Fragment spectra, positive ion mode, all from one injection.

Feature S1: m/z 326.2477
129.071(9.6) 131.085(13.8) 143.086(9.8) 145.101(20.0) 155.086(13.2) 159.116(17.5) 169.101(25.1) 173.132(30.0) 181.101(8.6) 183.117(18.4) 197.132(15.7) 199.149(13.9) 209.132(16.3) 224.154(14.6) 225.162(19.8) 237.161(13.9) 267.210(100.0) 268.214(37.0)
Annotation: Fragments: 267.210 C20H27+, 173.132 C13H17+, 169.101 C13H13+. Ion formula probably C22H32NO+. (p = 0.90). Observed at 388 s.

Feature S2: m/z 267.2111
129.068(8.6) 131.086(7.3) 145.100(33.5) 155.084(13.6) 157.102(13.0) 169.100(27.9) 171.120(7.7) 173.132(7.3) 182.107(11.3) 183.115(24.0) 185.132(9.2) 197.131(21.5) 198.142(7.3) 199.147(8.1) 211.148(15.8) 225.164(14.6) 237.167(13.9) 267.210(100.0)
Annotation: Mass differences fit C3H6 to 225.164, C4H8 to 211.148, C5H8 to 199.147. The ion is C20H27+. Possibly formed in the source. Observed at 389 s.

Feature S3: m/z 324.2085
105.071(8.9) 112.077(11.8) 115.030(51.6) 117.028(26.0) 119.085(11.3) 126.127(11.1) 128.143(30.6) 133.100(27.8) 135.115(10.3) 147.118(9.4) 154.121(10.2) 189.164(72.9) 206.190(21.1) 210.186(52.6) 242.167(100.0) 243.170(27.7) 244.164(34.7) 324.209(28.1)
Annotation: Fragments with one fitting formula: 128.143 C8H18N+, 119.085 C9H11+, 112.077 C6H10NO+. Candidate ion formulas, none certain: C19H31ClNO+ (score 0.09, explains 64%). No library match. Observed at 410 s.

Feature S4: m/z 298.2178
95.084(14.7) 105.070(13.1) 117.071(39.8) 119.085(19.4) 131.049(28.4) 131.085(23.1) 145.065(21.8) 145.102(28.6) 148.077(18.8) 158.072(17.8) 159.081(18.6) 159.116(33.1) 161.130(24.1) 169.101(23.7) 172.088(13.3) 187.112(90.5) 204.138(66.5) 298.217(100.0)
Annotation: Candidate ion formulas, none certain: C20H28NO+ (score 0.77, explains 83%). Top candidate: [M+H]+ of C20H27NO. Assuming C20H28NO+: fragments: 204.138 C13H18NO+, 187.112 C13H15O+. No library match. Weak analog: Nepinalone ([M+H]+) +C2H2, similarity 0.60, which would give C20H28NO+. Observed at 427 s.

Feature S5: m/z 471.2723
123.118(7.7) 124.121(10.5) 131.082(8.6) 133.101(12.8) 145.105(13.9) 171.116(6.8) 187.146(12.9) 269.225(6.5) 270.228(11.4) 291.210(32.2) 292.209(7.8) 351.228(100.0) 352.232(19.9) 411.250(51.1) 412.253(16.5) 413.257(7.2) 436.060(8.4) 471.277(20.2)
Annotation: Mass differences fit C2H4O2 to 411.250, C6H12O6 to 291.210. Fragments with one fitting formula: 133.101 C10H13+. Formula: undetermined. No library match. Observed at 433 s.

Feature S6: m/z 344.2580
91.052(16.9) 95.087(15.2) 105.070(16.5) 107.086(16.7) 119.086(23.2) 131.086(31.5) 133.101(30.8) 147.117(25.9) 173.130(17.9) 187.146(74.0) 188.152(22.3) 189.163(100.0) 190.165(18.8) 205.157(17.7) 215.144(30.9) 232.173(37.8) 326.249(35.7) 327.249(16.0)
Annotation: Peaks explained: 326.249 C22H32NO+, 189.163 C14H21+. Ion formula probably C22H34NO2+. (p = 0.67). Observed at 435 s.

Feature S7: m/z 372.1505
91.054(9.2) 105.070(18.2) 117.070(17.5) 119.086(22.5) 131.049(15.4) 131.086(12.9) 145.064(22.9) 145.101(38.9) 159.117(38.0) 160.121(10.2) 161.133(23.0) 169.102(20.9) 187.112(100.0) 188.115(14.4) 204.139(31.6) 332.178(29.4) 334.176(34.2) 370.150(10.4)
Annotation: Fragments with one fitting formula: 161.133 C12H17+, 159.117 C12H15+, 145.101 C11H13+. Candidate ion formulas, none certain: C13H26NO11+ (score 0.29, explains 74%). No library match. Observed at 436 s.

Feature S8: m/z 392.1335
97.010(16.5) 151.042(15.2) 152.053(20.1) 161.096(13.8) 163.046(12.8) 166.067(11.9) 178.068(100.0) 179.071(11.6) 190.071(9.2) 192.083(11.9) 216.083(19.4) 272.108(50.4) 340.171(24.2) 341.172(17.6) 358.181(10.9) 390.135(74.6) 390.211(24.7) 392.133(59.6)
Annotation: Main product ions: 192.083 C11H14NS+, 166.067 C9H9FNO+, 161.096 C11H13O+, 152.053 C8H10NS+, 151.042 C5H11O3S+, 97.010 C5H5S+. Ion formula probably C20H23FNO4S+. (p = 0.56). Observed at 443 s.
Possible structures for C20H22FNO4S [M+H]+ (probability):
COc1nccc(C2=CCC(COS(=O)(=O)c3ccc(C)cc3)CC2)c1F (0.15)
not listed (0.85)

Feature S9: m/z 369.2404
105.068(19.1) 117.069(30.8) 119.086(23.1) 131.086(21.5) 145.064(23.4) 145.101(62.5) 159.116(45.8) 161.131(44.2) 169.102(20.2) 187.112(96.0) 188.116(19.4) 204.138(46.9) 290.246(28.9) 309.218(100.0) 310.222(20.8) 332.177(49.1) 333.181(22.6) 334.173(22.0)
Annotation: Mass differences fit C2H4O2 to 309.218. Likely formula C22H34O3 ([M+Na]+, ion C22H34NaO3+). Likely class: Prenol lipids. A better scan would help confirm this. (p = 0.92). Observed at 452 s.

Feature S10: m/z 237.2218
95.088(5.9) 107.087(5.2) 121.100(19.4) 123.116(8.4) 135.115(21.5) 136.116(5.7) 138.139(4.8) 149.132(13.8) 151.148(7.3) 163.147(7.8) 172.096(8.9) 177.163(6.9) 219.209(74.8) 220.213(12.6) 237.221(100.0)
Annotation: The ion is C16H29O+. A better scan would help confirm this. Observed at 467 s.

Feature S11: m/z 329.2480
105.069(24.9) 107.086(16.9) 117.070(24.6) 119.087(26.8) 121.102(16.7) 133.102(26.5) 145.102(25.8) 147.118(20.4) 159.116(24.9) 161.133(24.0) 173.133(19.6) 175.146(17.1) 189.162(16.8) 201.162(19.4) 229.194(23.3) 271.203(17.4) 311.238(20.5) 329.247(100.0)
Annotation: Mass differences fit H2O to 311.238. The ion is C22H33O2+. (p = 1.00). Observed at 474 s.

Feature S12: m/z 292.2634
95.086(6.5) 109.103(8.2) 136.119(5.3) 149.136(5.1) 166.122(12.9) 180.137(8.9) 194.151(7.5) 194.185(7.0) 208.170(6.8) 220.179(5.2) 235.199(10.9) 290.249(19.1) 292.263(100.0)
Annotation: Main product ions: 208.170 C13H22NO+, 180.137 C11H18NO+, 166.122 C10H16NO+, 95.086 C7H11+. Ion formula probably C19H34NO+. Observed at 477 s.

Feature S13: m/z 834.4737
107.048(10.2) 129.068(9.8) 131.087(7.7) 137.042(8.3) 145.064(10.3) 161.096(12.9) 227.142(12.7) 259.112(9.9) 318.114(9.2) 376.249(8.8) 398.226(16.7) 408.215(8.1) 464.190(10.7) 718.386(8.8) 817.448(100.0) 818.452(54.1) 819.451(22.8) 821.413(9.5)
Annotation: Mass differences fit NH3 to 817.448. Formula: undetermined. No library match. Observed at 485 s.

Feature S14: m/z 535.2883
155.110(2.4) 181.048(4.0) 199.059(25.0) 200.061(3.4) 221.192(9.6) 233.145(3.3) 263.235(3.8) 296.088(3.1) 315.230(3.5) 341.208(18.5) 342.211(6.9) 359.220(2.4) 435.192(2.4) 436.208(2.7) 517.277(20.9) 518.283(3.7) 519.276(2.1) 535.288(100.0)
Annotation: Mass differences fit H2O to 517.277. Fragment formulas: 517.277 C27H42NaO8+, 341.208 C20H30NaO3+, 199.059 C9H11O5+. Likely formula C27H44O9 ([M+Na]+, ion C27H44NaO9+). (p = 0.90). Observed at 488 s.

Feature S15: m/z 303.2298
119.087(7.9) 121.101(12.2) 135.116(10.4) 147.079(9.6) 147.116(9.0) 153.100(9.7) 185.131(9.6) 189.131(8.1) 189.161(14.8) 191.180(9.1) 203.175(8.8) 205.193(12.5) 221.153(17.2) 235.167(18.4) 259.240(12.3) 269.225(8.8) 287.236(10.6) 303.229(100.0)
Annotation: Mass differences fit CO2 to 259.240, C5H8 to 235.167. Likely formula C18H32O2 ([M+Na]+, ion C18H32NaO2+). (p = 0.70). Observed at 488 s.

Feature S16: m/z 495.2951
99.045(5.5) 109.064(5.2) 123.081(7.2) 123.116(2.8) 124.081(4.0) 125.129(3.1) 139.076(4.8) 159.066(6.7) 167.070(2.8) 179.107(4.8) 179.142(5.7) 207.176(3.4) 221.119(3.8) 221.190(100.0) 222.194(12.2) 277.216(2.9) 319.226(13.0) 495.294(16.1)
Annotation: Fragments with one fitting formula: 123.081 C8H11O+, 99.045 C5H7O2+. Formula: undetermined. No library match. Observed at 488 s.

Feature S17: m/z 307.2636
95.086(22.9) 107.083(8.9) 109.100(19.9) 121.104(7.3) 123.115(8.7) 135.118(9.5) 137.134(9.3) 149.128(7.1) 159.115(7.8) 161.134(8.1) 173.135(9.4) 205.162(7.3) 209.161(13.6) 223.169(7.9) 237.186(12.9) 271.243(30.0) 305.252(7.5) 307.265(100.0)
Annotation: Mass differences fit 2 H2O to 271.243. Main product ions: 271.243 C20H31+, 95.086 C7H11+. The ion is C20H35O2+. Observed at 507 s.

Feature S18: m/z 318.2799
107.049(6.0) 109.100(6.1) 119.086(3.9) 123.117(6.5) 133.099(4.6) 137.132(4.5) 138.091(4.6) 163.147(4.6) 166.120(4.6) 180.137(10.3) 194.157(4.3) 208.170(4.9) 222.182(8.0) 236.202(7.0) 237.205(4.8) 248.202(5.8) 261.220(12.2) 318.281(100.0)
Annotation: Assigned ions: 261.220 C18H29O+, 180.137 C11H18NO+. Ion formula probably C21H36NO+. (p = 0.84). Observed at 510 s.

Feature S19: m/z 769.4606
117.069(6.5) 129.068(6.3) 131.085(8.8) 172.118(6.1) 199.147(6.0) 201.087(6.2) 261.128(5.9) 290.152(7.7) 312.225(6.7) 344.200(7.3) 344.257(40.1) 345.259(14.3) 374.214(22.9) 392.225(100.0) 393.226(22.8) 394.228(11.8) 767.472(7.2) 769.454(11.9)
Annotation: Fragments with one fitting formula: 131.085 C10H11+, 117.069 C9H9+. Formula: undetermined. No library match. Observed at 521 s.

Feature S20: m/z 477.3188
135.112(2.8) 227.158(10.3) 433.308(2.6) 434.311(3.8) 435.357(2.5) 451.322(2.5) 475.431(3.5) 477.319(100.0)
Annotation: Mass differences fit HNCO to 434.311. Fragments with one fitting formula: 135.112 C5H15N2O2+. Formula: undetermined. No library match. Observed at 523 s.

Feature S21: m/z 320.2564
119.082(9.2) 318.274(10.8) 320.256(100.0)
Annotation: The ion is C18H35NNaO2+. This ion alone may not settle the call. Observed at 523 s.

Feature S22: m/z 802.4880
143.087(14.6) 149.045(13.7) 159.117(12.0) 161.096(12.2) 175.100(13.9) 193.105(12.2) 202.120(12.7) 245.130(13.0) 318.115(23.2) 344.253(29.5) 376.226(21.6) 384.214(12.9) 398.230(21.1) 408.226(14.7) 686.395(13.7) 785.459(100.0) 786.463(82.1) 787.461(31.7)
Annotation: Mass differences fit NH3 to 785.459. Fragments with one fitting formula: 159.117 C12H15+. Formula: undetermined. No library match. Observed at 529 s.

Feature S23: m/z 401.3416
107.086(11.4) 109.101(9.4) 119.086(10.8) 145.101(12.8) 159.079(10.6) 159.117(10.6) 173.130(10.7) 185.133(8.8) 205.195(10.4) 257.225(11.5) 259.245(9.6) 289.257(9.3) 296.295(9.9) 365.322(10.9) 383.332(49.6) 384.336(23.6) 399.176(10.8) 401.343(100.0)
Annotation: Mass differences fit H2O to 383.332, 2 H2O to 365.322. Main product ions: 383.332 C27H43O+, 257.225 C19H29+, 145.101 C11H13+, 107.086 C8H11+. The ion is C27H45O2+. Observed at 532 s.

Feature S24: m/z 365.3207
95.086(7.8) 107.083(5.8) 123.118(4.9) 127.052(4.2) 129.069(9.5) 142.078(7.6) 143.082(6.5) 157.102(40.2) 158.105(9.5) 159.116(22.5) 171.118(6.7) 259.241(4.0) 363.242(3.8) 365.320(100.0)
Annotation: Ion formula probably C27H41+. (p = 0.82). Observed at 562 s.

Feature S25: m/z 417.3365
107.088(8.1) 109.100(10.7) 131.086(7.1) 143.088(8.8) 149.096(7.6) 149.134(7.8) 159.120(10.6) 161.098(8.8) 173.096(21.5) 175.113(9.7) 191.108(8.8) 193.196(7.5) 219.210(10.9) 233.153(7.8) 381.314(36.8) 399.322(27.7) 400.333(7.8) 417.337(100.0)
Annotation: Mass differences fit 2 H2O to 381.314. Fragments: 381.314 C27H41O+, 173.096 C12H13O+. The ion is C27H45O3+. Observed at 562 s.

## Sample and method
Organism: Cyanobacteria
Mass spectrometer: maXis
Project: Cyanobacteria Plate 32 33 34
Accession: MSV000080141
